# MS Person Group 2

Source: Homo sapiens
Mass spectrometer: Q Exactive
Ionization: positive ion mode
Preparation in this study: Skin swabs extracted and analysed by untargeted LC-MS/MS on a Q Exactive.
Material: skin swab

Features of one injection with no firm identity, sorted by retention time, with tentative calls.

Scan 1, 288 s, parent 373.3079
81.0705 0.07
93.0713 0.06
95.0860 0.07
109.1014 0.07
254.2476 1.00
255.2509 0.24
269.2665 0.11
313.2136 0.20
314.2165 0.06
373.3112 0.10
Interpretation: By mass alone: 109.1014 C8H13+, 95.0860 C7H11+, 81.0705 C6H9+.

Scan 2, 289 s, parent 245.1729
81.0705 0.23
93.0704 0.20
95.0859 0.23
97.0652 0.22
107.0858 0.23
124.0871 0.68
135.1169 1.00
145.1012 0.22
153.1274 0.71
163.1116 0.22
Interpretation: Not annotated.

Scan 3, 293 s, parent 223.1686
81.0704 0.48 "C6H9+"
93.0713 0.33
95.0860 0.89 "C7H11+"
107.0858 0.65 "C8H11+"
109.1015 0.33 "C8H13+"
121.1013 0.24 "C9H13+"
145.1011 0.38 "C11H13+"
187.1480 1.00 "C14H19+"
205.1586 0.57 "C14H21O+"
223.1690 0.61 "precursor"
Interpretation: C14H23O2+; most likely C14H22O2 as [M+H]+. No structure assigned.

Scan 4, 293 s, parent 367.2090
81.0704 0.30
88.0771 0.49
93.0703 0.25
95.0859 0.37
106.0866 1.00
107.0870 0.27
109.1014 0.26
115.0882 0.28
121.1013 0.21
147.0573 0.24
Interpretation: By mass alone: 121.1013 C9H13+, 109.1014 C8H13+, 106.0866 C4H12NO2+, 95.0859 C7H11+, 93.0703 C7H9+, 81.0704 C6H9+.

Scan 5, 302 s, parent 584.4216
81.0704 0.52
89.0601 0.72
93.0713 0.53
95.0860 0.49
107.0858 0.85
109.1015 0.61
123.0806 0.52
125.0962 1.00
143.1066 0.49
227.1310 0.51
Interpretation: By mass alone: 109.1015 C8H13+, 107.0858 C8H11+, 95.0860 C7H11+, 89.0601 C4H9O2+, 81.0704 C6H9+. Possible markers: 89.0601 (polyethylene glycol unit).

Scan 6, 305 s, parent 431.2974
95.0859 0.06 "C7H11+"
107.0858 0.06 "C8H11+"
109.1015 0.05 "C8H13+"
111.0443 0.08 "C6H7O2+"
119.0856 0.10 "C9H11+"
129.0546 0.07 "C6H9O3+"
201.1119 0.23 "C10H17O4+"
415.2321 0.31
416.2356 0.06
431.2976 1.00 "precursor"
Interpretation: C21H44NaO7+; most likely C21H44O7 as [M+Na]+. No structure assigned. Class: Organooxygen compounds. Another ion of the same compound would help confirm this.

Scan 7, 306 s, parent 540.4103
81.0704 0.37 "C6H9+"
89.0602 0.29 "C4H9O2+"
99.0808 0.43 "C6H11O+"
107.0859 0.37 "C8H11+"
109.1014 0.35 "C8H13+"
115.0756 0.34 "C6H11O2+"
125.0962 0.46 "C8H13O+"
143.1066 0.29 "C8H15O2+"
157.1223 1.00 "C9H17O2+"
199.1691 0.84 "C12H23O2+"
Interpretation: C27H58NO9+; most likely C27H54O9 as [M+NH4]+. No structure assigned. Class: Organooxygen compounds. This scan alone may not settle the call.
Chance of each structure for C27H54O9 [M+NH4]+: 18% C=CCOCC(C)OCC(C)OCC(C)OCC(C)OCC(C)OCC(C)OCC(C)OCC(C)O (in silico); 82% other

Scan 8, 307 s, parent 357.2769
81.0704 0.52 "C6H9+"
93.0703 0.44 "C7H9+"
95.0860 0.67 "C7H11+"
107.0858 0.43 "C8H11+"
109.1015 0.63 "C8H13+"
119.0857 0.38 "C9H11+"
121.1013 0.37 "C9H13+"
129.0676 0.40
130.0499 1.00
147.1167 0.35 "C11H15+"
Interpretation: Ion formula C24H37O2+; adduct and structure open. Class: Steroids and steroid derivatives.

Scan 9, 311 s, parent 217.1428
95.0859 0.50 "C7H11+"
97.1016 0.75 "C7H13+"
107.0858 0.67 "C8H11+"
119.0858 0.48 "C9H11+"
121.1013 0.61 "C9H13+"
125.0962 1.00 "C8H13O+"
133.1011 0.49 "C10H13+"
135.1167 0.48 "C10H15+"
147.1167 0.49
161.1323 0.53
Interpretation: C11H21O4+; most likely C11H20O4 as [M+H]+. No structure assigned.

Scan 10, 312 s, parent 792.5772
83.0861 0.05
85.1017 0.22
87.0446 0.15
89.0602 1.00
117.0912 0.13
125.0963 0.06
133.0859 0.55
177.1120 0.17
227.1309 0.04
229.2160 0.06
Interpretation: By mass alone: 125.0963 C8H13O+, 89.0602 C4H9O2+, 87.0446 C4H7O2+, 85.1017 C6H13+. Possible markers: 89.0602 (polyethylene glycol unit).

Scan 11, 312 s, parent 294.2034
81.0704 0.15 "C6H9+"
93.0703 0.10 "C7H9+"
95.0860 0.16 "C7H11+"
97.1016 0.10 "C7H13+"
107.0858 0.09 "C8H11+"
109.1014 0.11 "C8H13+"
112.0371 0.09 "C3H7NNaO2+"
235.2054 0.09
277.2158 0.17
294.2036 1.00 "precursor"
Interpretation: C15H29NNaO3+; most likely C15H29NO3 as [M+Na]+. No structure assigned.

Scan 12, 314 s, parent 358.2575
81.0704 0.11 "C6H9+"
84.0449 0.41 "C4H6NO+"
95.0859 0.15 "C7H11+"
97.1016 0.07 "C7H13+"
102.0553 0.31 "C4H8NO2+"
109.1015 0.09 "C8H13+"
130.0499 0.99 "C5H8NO3+"
148.0603 1.00 "C5H10NO4+"
163.0751 0.09 "C10H11O2+"
226.2163 0.30 "C14H28NO+"
Interpretation: [M+H]+ of C19H35NO5; probably 2-(tetradecanoylamino)pentanedioic acid, CCCCCCCCCCCCCC(=O)NC(CCC(=O)O)C(=O)O or a near isomer.
Chance of each structure for C19H35NO5 [M+H]+: 81% 2-(tetradecanoylamino)pentanedioic acid, CCCCCCCCCCCCCC(=O)NC(CCC(=O)O)C(=O)O; 19% other

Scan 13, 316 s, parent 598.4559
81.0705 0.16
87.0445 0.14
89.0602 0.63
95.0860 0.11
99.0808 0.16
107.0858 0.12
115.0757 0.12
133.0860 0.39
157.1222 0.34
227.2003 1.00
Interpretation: By mass alone: 115.0757 C6H11O2+, 107.0858 C8H11+, 99.0808 C6H11O+, 95.0860 C7H11+, 89.0602 C4H9O2+, 87.0445 C4H7O2+, 81.0705 C6H9+. Possible markers: 89.0602 (polyethylene glycol unit).

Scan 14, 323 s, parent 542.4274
85.1017 0.21 "C6H13+"
87.0445 0.07 "C4H7O2+"
89.0602 1.00 "C4H9O2+"
90.0634 0.05
117.0912 0.06 "C6H13O2+"
133.0859 0.59 "C6H13O3+"
177.1120 0.19 "C8H17O4+"
243.2316 0.07 "C15H31O2+"
371.2274 0.05 "C16H35O9+"
525.3992 0.08 "C27H57O9+"
Interpretation: [M+NH4]+ of C27H56O9; a weak lead is CCCCCCCCCCCOCCOCCOCCOCCOCCOCCOCCOCCO or something close to it.
Chance of each structure for C27H56O9 [M+NH4]+: 52% CCCCCCCCCCCOCCOCCOCCOCCOCCOCCOCCOCCO; 48% other

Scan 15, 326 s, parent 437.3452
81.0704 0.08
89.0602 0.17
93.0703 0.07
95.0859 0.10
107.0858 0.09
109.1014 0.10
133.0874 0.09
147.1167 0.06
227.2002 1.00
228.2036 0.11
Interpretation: By mass alone: 147.1167 C11H15+, 109.1014 C8H13+, 107.0858 C8H11+, 95.0859 C7H11+, 93.0703 C7H9+, 89.0602 C4H9O2+, 81.0704 C6H9+. Possible markers: 89.0602 (polyethylene glycol unit). Tentative formulas, best first: C23H49O7+, score 0.13.

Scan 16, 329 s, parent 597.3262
85.1017 0.04
89.0602 0.14 "C4H9O2+"
117.0912 0.03
133.0859 0.10 "C6H13O3+"
173.1534 0.02
177.1120 0.02
473.3441 0.02
517.3707 1.00 "C26H54NaO8+"
518.3740 0.34
519.3768 0.04
Interpretation: [M+Na]+ of C26H54O11S; a weak lead is CCCCCCCCCCCCOCCOCCOCCOCCOCCOCCOCCOS(=O)(=O)O or something close to it. Another ion of the same compound would help confirm this.

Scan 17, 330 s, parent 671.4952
85.1017 0.16 "C6H13+"
87.0446 0.10 "C4H7O2+"
89.0602 1.00 "C4H9O2+"
90.0635 0.04
97.1016 0.04
117.0912 0.08 "C6H13O2+"
131.0704 0.03
133.0860 0.48 "C6H13O3+"
177.1121 0.14 "C8H17O4+"
255.2316 0.07 "C16H31O2+"
Interpretation: Tentative composition C34H71O12+. Class: Organooxygen compounds.

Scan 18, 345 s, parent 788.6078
87.0446 0.09 "C4H7O2+"
89.0602 0.11 "C4H9O2+"
101.0965 0.12 "C6H13O+"
115.1120 0.66 "C7H15O+"
117.0912 0.40 "C6H13O2+"
133.0860 0.05 "C6H13O3+"
173.1536 1.00 "C10H21O2+"
174.1570 0.11
175.1328 0.07 "C9H19O3+"
231.1954 0.11 "C13H27O3+"
Interpretation: C40H86NO13+; most likely C40H82O13 as [M+NH4]+. No structure assigned. Class: Organooxygen compounds.
Chance of each structure for C40H82O13 [M+NH4]+: 49% CCCCOCC(C)OCC(C)OCC(C)OCC(C)OCC(C)OCC(C)OCC(C)OCC(C)OCC(C)OCC(C)OCC(C)OCC(C)O; 15% CCCCOC(C)COC(C)COC(C)COC(C)COC(C)COC(C)COC(C)COC(C)COC(C)COC(C)COC(C)COC(C)CO; 36% other

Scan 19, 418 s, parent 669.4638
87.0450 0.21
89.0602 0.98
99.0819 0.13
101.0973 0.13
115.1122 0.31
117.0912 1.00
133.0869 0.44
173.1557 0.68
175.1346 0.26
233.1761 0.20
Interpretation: By mass alone: 133.0869 C6H13O3+, 117.0912 C6H13O2+, 115.1122 C7H15O+, 89.0602 C4H9O2+, 87.0450 C4H7O2+. Possible markers: 133.0869 (polyethylene glycol unit), 89.0602 (polyethylene glycol unit).

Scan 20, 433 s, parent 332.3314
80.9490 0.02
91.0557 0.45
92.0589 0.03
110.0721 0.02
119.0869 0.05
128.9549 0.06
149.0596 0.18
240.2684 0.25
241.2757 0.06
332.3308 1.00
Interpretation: Tentative composition C23H42N+. This spectrum alone may not be enough to confirm it.

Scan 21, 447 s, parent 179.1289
95.0608 0.27 "C5H7N2+"
97.0765 0.16 "C5H9N2+"
110.0716 0.24 "C5H8N3+"
112.0873 0.20 "C5H10N3+"
122.0715 0.14 "C6H8N3+"
136.0869 0.27 "C7H10N3+"
137.0821 1.00 "C6H9N4+"
138.1024 0.30 "C7H12N3+"
139.0977 0.16 "C6H11N4+"
179.1288 0.37 "precursor"
Interpretation: Ion formula C9H15N4+; adduct and structure open. This scan alone may not settle the call.

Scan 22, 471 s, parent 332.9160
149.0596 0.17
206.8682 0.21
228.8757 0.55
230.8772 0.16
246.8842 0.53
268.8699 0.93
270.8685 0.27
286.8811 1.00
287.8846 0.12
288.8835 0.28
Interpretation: Likely inorganic or metal-containing ion.
